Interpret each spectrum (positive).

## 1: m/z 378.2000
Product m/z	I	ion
70.065	71	C4H8N+
72.081	100	C4H10N+
84.044	15	C4H6NO+
84.081	19	C5H10N+
86.096	54	C5H12N+
102.055	9	C4H8NO2+
104.053	6
110.071	15	C5H8N3+
116.071	50	C5H10NO2+
120.080	29	C8H10N+
129.102	15
130.050	6	C5H8NO3+
136.076	42	C8H10NO+
167.081	6	C8H11N2O2+
169.134	8	C9H17N2O+
199.087	17	C12H11N2O+
201.124	30	C9H17N2O3+
213.087	17	C9H13N2O4+
217.135	7
229.119	16	C10H17N2O4+
235.143	16	C13H19N2O2+
261.091	6
Call: Ion formula probably C19H28N3O5+. This scan alone may not settle the call. Estimated probability 0.57. Eluted at 0.7 min.

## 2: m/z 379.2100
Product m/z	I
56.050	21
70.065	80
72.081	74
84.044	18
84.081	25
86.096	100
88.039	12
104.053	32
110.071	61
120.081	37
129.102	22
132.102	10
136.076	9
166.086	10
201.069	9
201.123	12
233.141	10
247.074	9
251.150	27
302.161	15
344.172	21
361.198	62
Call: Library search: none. Tentative formulas, best first: C17H27N6O4+, score 0.50. If right, neutral C17H26N6O4, [M+H]+. Under C17H27N6O4+: assigned ions: 361.198 C17H25N6O3+, 344.172 C17H22N5O3+, 302.161 C15H20N5O2+, 251.150 C12H19N4O2+, 201.123 C9H17N2O3+, 166.086 C9H12NO2+, 136.076 C8H10NO+, 132.102 C6H14NO2+, 120.081 C8H10N+, 110.071 C5H8N3+, 88.039 C3H6NO2+, 86.096 C5H12N+, 84.081 C5H10N+, 84.044 C4H6NO+, 72.081 C4H10N+, 70.065 C4H8N+, 56.050 C3H6N+. Eluted at 2.4 min.

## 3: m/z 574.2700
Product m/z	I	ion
70.065	100	C4H8N+
72.081	25	C4H10N+
84.044	17	C4H6NO+
84.081	26	C5H10N+
86.097	72	C5H12N+
101.071	18	C4H9N2O+
102.055	18	C4H8NO2+
129.066	6	C5H9N2O2+
129.102	10
147.077	7	C5H11N2O3+
147.113	11	C6H15N2O2+
175.120	9
186.090	5
187.071	6	C7H11N2O4+
199.109	7
201.123	20	C9H17N2O3+
215.140	6	C10H19N2O3+
217.119	24	C9H17N2O4+
244.093	9	C9H14N3O5+
244.130	7	C10H18N3O4+
315.165	5	C12H27O9+
536.125	6
Call: C24H40N5O11+; most likely C24H39N5O11 as [M+H]+. No structure assigned. Class: Polypeptides. Estimated probability 0.79. Eluted at 0.6 min.

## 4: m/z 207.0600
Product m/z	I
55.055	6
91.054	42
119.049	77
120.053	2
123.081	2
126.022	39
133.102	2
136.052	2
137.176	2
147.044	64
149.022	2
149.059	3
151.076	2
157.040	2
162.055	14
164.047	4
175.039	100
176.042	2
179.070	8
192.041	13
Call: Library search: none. No confident formula. Fragments with one fitting formula: 91.054 C7H7+, 55.055 C4H7+. Eluted at 3.9 min.

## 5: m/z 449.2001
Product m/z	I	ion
60.045	7	C2H6NO+
70.065	60	C4H8N+
72.081	52	C4H10N+
84.045	25	C4H6NO+
86.096	100	C5H12N+
87.055	6	C3H7N2O+
102.055	13	C4H8NO2+
104.053	48
110.071	10	C5H8N3+
116.070	12	C5H10NO2+
120.081	13	C8H10N+
136.075	8	C8H10NO+
148.060	8	C5H10NO4+
159.091	10	C10H11N2+
171.076	24	C7H11N2O3+
185.165	8	C10H21N2O+
197.128	11	C10H17N2O2+
201.124	10
215.139	29	C10H19N2O3+
243.134	14	C11H19N2O4+
265.161	7
278.038	7	C9H9N3NaO6+
Call: C19H30N4NaO7+; most likely C19H30N4O7 as [M+Na]+. No structure assigned. Class: Polypeptides. This scan alone may not settle the call. Estimated probability 0.92. Eluted at 1.5 min.

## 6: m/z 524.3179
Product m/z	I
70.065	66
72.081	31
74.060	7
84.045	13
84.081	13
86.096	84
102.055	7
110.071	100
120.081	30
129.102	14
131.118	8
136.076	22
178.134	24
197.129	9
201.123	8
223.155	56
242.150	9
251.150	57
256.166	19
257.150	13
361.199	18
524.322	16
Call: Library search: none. No confident formula. Fragments with one fitting formula: 136.076 C8H10NO+, 131.118 C6H15N2O+, 120.081 C8H10N+, 110.071 C5H8N3+, 102.055 C4H8NO2+, 86.096 C5H12N+, 84.081 C5H10N+, 84.045 C4H6NO+, 74.060 C3H8NO+, 72.081 C4H10N+, 70.065 C4H8N+. Eluted at 2.9 min.

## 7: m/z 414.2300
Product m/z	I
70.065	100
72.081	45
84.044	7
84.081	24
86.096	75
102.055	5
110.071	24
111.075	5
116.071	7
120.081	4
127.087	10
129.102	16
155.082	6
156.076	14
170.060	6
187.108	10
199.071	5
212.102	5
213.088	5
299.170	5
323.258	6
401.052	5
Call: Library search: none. No confident formula. Fragments with one fitting formula: 127.087 C6H11N2O+, 116.071 C5H10NO2+, 110.071 C5H8N3+, 102.055 C4H8NO2+, 86.096 C5H12N+, 84.081 C5H10N+, 84.044 C4H6NO+, 72.081 C4H10N+, 70.065 C4H8N+. Eluted at 1.9 min.

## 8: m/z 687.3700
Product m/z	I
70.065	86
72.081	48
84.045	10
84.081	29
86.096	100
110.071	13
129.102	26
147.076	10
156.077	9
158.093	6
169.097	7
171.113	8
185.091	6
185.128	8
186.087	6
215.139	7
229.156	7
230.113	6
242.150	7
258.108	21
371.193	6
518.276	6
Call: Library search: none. No confident formula. Fragments with one fitting formula: 171.113 C8H15N2O2+, 158.093 C6H12N3O2+, 156.077 C6H10N3O2+, 110.071 C5H8N3+, 86.096 C5H12N+, 84.081 C5H10N+, 84.045 C4H6NO+, 72.081 C4H10N+, 70.065 C4H8N+. Eluted at 2.3 min.

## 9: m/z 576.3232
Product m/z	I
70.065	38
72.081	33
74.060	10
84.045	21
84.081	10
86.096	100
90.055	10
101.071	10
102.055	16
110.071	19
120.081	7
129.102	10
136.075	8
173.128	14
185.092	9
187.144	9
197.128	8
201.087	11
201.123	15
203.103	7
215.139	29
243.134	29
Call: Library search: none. Tentative formulas, best first: C25H46N5O10+, score 0.31. Fragments with one fitting formula: 173.128 C8H17N2O2+, 120.081 C8H10N+, 110.071 C5H8N3+, 102.055 C4H8NO2+, 101.071 C4H9N2O+, 90.055 C3H8NO2+, 86.096 C5H12N+, 84.081 C5H10N+, 84.045 C4H6NO+, 74.060 C3H8NO+, 72.081 C4H10N+, 70.065 C4H8N+. Eluted at 2.5 min.

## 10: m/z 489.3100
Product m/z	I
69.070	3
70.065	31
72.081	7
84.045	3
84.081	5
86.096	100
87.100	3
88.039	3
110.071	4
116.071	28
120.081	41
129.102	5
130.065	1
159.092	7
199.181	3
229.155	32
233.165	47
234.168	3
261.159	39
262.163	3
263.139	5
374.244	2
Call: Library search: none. Tentative formulas, best first: C31H41N2O3+, score 0.47. Fragments with one fitting formula: 159.092 C10H11N2+, 120.081 C8H10N+, 116.071 C5H10NO2+, 86.096 C5H12N+, 72.081 C4H10N+, 70.065 C4H8N+. Eluted at 3.5 min.

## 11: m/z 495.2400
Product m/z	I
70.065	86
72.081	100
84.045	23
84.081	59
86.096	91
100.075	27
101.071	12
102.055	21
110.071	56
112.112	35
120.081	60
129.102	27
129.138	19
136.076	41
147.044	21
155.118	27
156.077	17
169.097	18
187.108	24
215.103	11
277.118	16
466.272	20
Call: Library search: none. Tentative formulas, best first: C18H35N6O10+, score 0.09. Fragments with one fitting formula: 156.077 C6H10N3O2+, 155.118 C8H15N2O+, 136.076 C8H10NO+, 129.138 C7H17N2+, 120.081 C8H10N+, 112.112 C7H14N+, 110.071 C5H8N3+, 102.055 C4H8NO2+, 101.071 C4H9N2O+, 100.075 C5H10NO+, 86.096 C5H12N+, 84.081 C5H10N+, 84.045 C4H6NO+, 72.081 C4H10N+, 70.065 C4H8N+. Eluted at 2.3 min.

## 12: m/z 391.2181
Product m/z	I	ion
70.065	34	C4H8N+
72.081	21	C4H10N+
74.060	37	C3H8NO+
84.044	28	C4H6NO+
84.081	26	C5H10N+
86.096	100	C5H12N+
102.055	15	C4H8NO2+
110.071	16	C5H8N3+
112.076	15	C6H10NO+
129.102	22
130.086	86	C6H12NO2+
132.102	37	C6H14NO2+
143.118	36	C7H15N2O+
147.113	13	C6H15N2O2+
157.097	30	C7H13N2O2+
159.077	21	C6H11N2O3+
175.108	53	C7H15N2O3+
185.092	20	C8H13N2O3+
189.123	32	C8H17N2O3+
203.103	44	C8H15N2O4+
215.139	15	C10H19N2O3+
329.182	15	C14H25N4O5+
Call: Ion formula probably C16H31N4O7+. Estimated probability 0.66. Eluted at 0.5 min.
Possible structures for C16H30N4O7 [M+H]+ (probability): CC(C)CC(NC(=O)CNC(=O)C(NC(=O)C(N)C(C)O)C(C)O)C(=O)O (in silico), p=0.08; CCC(C)C(NC(=O)CNC(=O)C(NC(=O)C(N)C(C)O)C(C)O)C(=O)O (in silico), p=0.05; other, p=0.87

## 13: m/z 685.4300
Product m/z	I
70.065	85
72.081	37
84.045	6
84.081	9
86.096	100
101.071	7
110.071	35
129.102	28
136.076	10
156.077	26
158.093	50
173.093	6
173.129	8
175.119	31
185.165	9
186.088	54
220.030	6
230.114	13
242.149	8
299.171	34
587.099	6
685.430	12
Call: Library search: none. No confident formula. Fragments with one fitting formula: 173.129 C8H17N2O2+, 158.093 C6H12N3O2+, 156.077 C6H10N3O2+, 136.076 C8H10NO+, 110.071 C5H8N3+, 101.071 C4H9N2O+, 86.096 C5H12N+, 84.081 C5H10N+, 84.045 C4H6NO+, 72.081 C4H10N+, 70.065 C4H8N+. Eluted at 2.2 min.

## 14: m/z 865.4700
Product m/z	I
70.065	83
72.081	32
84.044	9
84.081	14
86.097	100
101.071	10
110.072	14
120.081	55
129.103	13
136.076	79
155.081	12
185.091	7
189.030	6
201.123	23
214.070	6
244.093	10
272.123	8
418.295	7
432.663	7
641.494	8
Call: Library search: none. No confident formula. Fragments with one fitting formula: 136.076 C8H10NO+, 120.081 C8H10N+, 110.072 C5H8N3+, 101.071 C4H9N2O+, 86.097 C5H12N+, 84.081 C5H10N+, 84.044 C4H6NO+, 72.081 C4H10N+, 70.065 C4H8N+. Eluted at 3.3 min.

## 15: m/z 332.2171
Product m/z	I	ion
56.050	4	C3H6N+
70.065	32	C4H8N+
72.081	20	C4H10N+
74.060	17	C3H8NO+
84.044	13	C4H6NO+
84.081	18	C5H10N+
86.096	100	C5H12N+
101.071	11	C4H9N2O+
102.055	4	C4H8NO2+
110.071	9	C5H8N3+
120.080	22	C8H10N+
129.102	15
130.086	11	C6H12NO2+
136.062	4
136.075	4	C8H10NO+
142.122	9	C8H16NO+
147.113	5	C6H15N2O2+
173.128	47	C8H17N2O2+
187.144	19	C9H19N2O2+
201.123	11	C9H17N2O3+
215.139	11	C10H19N2O3+
219.135	16	C9H19N2O4+
Call: C15H30N3O5+; most likely C15H29N3O5 as [M+H]+. No structure assigned. Estimated probability 0.78. Eluted at 2.0 min.

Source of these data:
Sample origin: Mus musculus
Mass spectrometer: Q Exactive
Sample metadata: method: reverse phase C18, positive ESI, Q Exactive; material: jejunum; extract: methanol-water (1:1)
Project: ABX 3D Mouse Plates 1-16
